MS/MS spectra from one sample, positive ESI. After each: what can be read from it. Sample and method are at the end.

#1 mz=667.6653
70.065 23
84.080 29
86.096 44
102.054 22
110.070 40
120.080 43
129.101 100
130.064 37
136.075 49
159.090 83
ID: Formula candidates: C42H87N2O3+ 0.36. Fragments with one fitting formula: 130.064 C9H8N+, 102.054 C4H8NO2+, 86.096 C5H12N+, 84.080 C5H10N+, 70.065 C4H8N+. Possible markers: 130.064 (indole methylene), 86.096 (leucine or isoleucine immonium), 84.080 (lysine or pipecolate immonium). Eluted at 5.0 min.

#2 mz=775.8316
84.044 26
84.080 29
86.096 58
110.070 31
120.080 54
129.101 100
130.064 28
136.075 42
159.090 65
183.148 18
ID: Fragments with one fitting formula: 130.064 C9H8N+, 86.096 C5H12N+, 84.080 C5H10N+, 84.044 C4H6NO+. Possible markers: 130.064 (indole methylene), 86.096 (leucine or isoleucine immonium), 84.080 (lysine or pipecolate immonium). Eluted at 5.1 min.

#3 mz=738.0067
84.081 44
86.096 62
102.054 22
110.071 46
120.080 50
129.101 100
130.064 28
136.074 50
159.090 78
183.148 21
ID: Fragments with one fitting formula: 130.064 C9H8N+, 102.054 C4H8NO2+, 86.096 C5H12N+, 84.081 C5H10N+. Possible markers: 130.064 (indole methylene), 86.096 (leucine or isoleucine immonium), 84.081 (lysine or pipecolate immonium). Eluted at 5.1 min.

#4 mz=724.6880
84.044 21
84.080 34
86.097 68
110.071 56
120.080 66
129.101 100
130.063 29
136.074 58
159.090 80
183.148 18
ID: Fragments with one fitting formula: 159.090 C10H11N2+, 86.097 C5H12N+, 84.080 C5H10N+, 84.044 C4H6NO+. Possible markers: 159.090 (tryptophan immonium), 86.097 (leucine or isoleucine immonium), 84.080 (lysine or pipecolate immonium). Eluted at 5.1 min.

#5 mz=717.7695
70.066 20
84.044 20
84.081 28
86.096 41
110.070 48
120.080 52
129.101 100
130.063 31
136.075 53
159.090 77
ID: Fragments with one fitting formula: 86.096 C5H12N+, 84.081 C5H10N+, 84.044 C4H6NO+, 70.066 C4H8N+. Possible markers: 86.096 (leucine or isoleucine immonium), 84.081 (lysine or pipecolate immonium), 84.044 (glutamate or glutamine fragment). Eluted at 5.1 min.

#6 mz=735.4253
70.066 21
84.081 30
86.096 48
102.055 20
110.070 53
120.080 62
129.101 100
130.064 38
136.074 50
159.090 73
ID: Fragments with one fitting formula: 130.064 C9H8N+, 102.055 C4H8NO2+, 86.096 C5H12N+, 84.081 C5H10N+, 70.066 C4H8N+. Possible markers: 130.064 (indole methylene), 86.096 (leucine or isoleucine immonium), 84.081 (lysine or pipecolate immonium). Eluted at 5.1 min.

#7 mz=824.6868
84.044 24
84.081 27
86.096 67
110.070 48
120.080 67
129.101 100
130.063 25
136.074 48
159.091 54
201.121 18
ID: Fragments with one fitting formula: 86.096 C5H12N+, 84.081 C5H10N+, 84.044 C4H6NO+. Possible markers: 86.096 (leucine or isoleucine immonium), 84.081 (lysine or pipecolate immonium), 84.044 (glutamate or glutamine fragment). Eluted at 5.1 min.

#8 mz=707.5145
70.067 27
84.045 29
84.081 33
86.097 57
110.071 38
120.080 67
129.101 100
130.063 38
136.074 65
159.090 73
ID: Formula candidates: C40H71N2O8+ 0.13. Fragments with one fitting formula: 86.097 C5H12N+, 84.081 C5H10N+, 84.045 C4H6NO+. Possible markers: 86.097 (leucine or isoleucine immonium), 84.081 (lysine or pipecolate immonium), 84.045 (glutamate or glutamine fragment). Eluted at 5.1 min.

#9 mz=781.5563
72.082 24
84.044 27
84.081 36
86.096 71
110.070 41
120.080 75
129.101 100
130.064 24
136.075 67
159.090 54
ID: Fragments with one fitting formula: 130.064 C9H8N+, 86.096 C5H12N+, 84.081 C5H10N+, 84.044 C4H6NO+. Possible markers: 130.064 (indole methylene), 86.096 (leucine or isoleucine immonium), 84.081 (lysine or pipecolate immonium). Eluted at 5.1 min.

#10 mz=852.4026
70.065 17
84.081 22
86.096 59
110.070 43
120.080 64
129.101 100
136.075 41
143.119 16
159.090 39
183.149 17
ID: Fragments with one fitting formula: 86.096 C5H12N+, 84.081 C5H10N+, 70.065 C4H8N+. Possible markers: 86.096 (leucine or isoleucine immonium), 84.081 (lysine or pipecolate immonium), 70.065 (proline immonium). Eluted at 5.1 min.

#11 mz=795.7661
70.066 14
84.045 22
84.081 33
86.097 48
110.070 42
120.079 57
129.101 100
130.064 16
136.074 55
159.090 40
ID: Fragments with one fitting formula: 130.064 C9H8N+, 86.097 C5H12N+, 84.081 C5H10N+, 84.045 C4H6NO+, 70.066 C4H8N+. Possible markers: 130.064 (indole methylene), 86.097 (leucine or isoleucine immonium), 84.081 (lysine or pipecolate immonium). Eluted at 5.1 min.

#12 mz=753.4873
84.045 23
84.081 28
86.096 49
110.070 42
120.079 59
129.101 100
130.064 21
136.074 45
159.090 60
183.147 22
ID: Fragments with one fitting formula: 86.096 C5H12N+, 84.081 C5H10N+, 84.045 C4H6NO+. Possible markers: 86.096 (leucine or isoleucine immonium), 84.081 (lysine or pipecolate immonium), 84.045 (glutamate or glutamine fragment). Eluted at 5.1 min.

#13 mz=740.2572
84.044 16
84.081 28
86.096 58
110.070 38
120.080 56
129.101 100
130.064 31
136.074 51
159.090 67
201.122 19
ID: Fragments with one fitting formula: 130.064 C9H8N+, 86.096 C5H12N+, 84.081 C5H10N+, 84.044 C4H6NO+. Possible markers: 130.064 (indole methylene), 86.096 (leucine or isoleucine immonium), 84.081 (lysine or pipecolate immonium). Eluted at 5.2 min.

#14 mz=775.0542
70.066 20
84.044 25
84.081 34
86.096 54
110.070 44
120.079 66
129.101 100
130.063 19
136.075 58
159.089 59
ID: Fragments with one fitting formula: 86.096 C5H12N+, 84.081 C5H10N+, 84.044 C4H6NO+, 70.066 C4H8N+. Possible markers: 86.096 (leucine or isoleucine immonium), 84.081 (lysine or pipecolate immonium), 84.044 (glutamate or glutamine fragment). Eluted at 5.2 min.

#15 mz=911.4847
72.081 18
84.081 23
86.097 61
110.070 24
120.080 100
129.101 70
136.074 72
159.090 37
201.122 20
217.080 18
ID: Fragments with one fitting formula: 86.097 C5H12N+, 84.081 C5H10N+, 72.081 C4H10N+. Possible markers: 86.097 (leucine or isoleucine immonium), 84.081 (lysine or pipecolate immonium). Eluted at 5.2 min.

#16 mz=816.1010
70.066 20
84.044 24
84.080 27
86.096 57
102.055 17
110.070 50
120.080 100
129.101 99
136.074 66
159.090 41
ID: Fragments with one fitting formula: 102.055 C4H8NO2+, 86.096 C5H12N+, 84.080 C5H10N+, 84.044 C4H6NO+, 70.066 C4H8N+. Possible markers: 86.096 (leucine or isoleucine immonium), 84.080 (lysine or pipecolate immonium), 84.044 (glutamate or glutamine fragment). Eluted at 5.2 min.

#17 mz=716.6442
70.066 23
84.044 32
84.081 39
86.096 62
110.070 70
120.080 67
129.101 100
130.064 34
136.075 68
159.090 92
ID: Fragments with one fitting formula: 86.096 C5H12N+, 84.081 C5H10N+, 84.044 C4H6NO+. Possible markers: 86.096 (leucine or isoleucine immonium), 84.081 (lysine or pipecolate immonium), 84.044 (glutamate or glutamine fragment). Eluted at 5.2 min.

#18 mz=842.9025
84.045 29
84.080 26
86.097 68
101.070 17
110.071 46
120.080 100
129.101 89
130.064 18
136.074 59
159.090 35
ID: Fragments with one fitting formula: 130.064 C9H8N+, 101.070 C4H9N2O+, 86.097 C5H12N+, 84.080 C5H10N+, 84.045 C4H6NO+. Possible markers: 130.064 (indole methylene), 86.097 (leucine or isoleucine immonium), 84.080 (lysine or pipecolate immonium). Eluted at 5.2 min.

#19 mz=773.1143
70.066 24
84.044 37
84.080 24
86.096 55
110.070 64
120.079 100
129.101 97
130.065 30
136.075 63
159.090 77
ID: Fragments with one fitting formula: 130.065 C9H8N+, 86.096 C5H12N+, 84.080 C5H10N+, 84.044 C4H6NO+, 70.066 C4H8N+. Possible markers: 130.065 (indole methylene), 86.096 (leucine or isoleucine immonium), 84.080 (lysine or pipecolate immonium). Eluted at 5.3 min.

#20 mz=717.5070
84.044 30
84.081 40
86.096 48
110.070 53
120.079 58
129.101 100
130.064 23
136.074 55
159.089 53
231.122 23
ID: Fragments with one fitting formula: 130.064 C9H8N+, 86.096 C5H12N+, 84.081 C5H10N+, 84.044 C4H6NO+. Possible markers: 130.064 (indole methylene), 86.096 (leucine or isoleucine immonium), 84.081 (lysine or pipecolate immonium). Eluted at 5.3 min.

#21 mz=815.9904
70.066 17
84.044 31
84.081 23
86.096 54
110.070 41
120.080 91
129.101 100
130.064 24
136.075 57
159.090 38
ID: Fragments with one fitting formula: 130.064 C9H8N+, 86.096 C5H12N+, 84.081 C5H10N+, 84.044 C4H6NO+, 70.066 C4H8N+. Possible markers: 130.064 (indole methylene), 86.096 (leucine or isoleucine immonium), 84.081 (lysine or pipecolate immonium). Eluted at 5.3 min.

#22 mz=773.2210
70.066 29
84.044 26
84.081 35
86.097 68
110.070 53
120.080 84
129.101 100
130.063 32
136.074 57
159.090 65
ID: Fragments with one fitting formula: 159.090 C10H11N2+, 86.097 C5H12N+, 84.081 C5H10N+, 84.044 C4H6NO+. Possible markers: 159.090 (tryptophan immonium), 86.097 (leucine or isoleucine immonium), 84.081 (lysine or pipecolate immonium). Eluted at 5.3 min.

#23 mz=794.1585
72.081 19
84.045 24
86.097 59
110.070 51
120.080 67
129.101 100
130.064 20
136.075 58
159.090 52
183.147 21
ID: Fragments with one fitting formula: 130.064 C9H8N+, 86.097 C5H12N+, 84.045 C4H6NO+, 72.081 C4H10N+. Possible markers: 130.064 (indole methylene), 86.097 (leucine or isoleucine immonium), 84.045 (glutamate or glutamine fragment). Eluted at 5.3 min.

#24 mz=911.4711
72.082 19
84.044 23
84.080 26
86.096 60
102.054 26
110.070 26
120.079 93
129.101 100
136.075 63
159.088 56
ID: Fragments with one fitting formula: 102.054 C4H8NO2+, 86.096 C5H12N+, 84.080 C5H10N+, 84.044 C4H6NO+. Possible markers: 86.096 (leucine or isoleucine immonium), 84.080 (lysine or pipecolate immonium), 84.044 (glutamate or glutamine fragment). Eluted at 5.3 min.

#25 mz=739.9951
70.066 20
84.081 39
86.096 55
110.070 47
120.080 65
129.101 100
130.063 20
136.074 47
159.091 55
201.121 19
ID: Fragments with one fitting formula: 86.096 C5H12N+, 84.081 C5H10N+. Possible markers: 86.096 (leucine or isoleucine immonium), 84.081 (lysine or pipecolate immonium). Eluted at 5.4 min.

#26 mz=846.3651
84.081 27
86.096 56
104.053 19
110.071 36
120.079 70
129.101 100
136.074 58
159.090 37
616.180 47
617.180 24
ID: Fragments with one fitting formula: 86.096 C5H12N+, 84.081 C5H10N+. Possible markers: 86.096 (leucine or isoleucine immonium), 84.081 (lysine or pipecolate immonium). Eluted at 5.6 min.

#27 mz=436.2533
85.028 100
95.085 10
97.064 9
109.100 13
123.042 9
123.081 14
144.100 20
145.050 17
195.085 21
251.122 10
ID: Fragments with one fitting formula: 123.081 C8H11O+, 109.100 C8H13+, 95.085 C7H11+, 85.028 C4H5O2+. Eluted at 5.9 min.

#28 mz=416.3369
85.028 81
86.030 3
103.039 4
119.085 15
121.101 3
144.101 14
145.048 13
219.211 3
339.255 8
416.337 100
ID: Tentatively the lipid CAR 16:0;O (C23H45NO5, [M+H]+). Eluted at 6.0 min.
Fragment ions: m/z 85.028 C4H5O2+ | m/z 103.039 C4H7O3+ | m/z 119.085 C9H11+ | m/z 144.101 C7H14NO2+ | m/z 145.048 C6H9O4+ | m/z 416.337 C23H46NO5+ (precursor)

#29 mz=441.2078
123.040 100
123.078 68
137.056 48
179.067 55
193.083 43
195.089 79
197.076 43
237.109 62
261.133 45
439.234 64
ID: No annotation. Eluted at 7.6 min.

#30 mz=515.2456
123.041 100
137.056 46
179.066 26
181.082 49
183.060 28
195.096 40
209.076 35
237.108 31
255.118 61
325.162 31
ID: Unknown. Eluted at 12.0 min.

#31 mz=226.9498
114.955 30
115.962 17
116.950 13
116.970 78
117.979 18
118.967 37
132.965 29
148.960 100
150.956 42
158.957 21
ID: Reads as inorganic or metal-containing ion. Eluted at 12.2 min.

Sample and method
Sample origin: Rattus sp.
Instrument: maXis
Preparation in this study: C18 reversed-phase UHPLC with Bruker maXis Impact, positive polarity LC-MS/MS.
Extract: dilution 1X
Material: pelvic floor muscle
Data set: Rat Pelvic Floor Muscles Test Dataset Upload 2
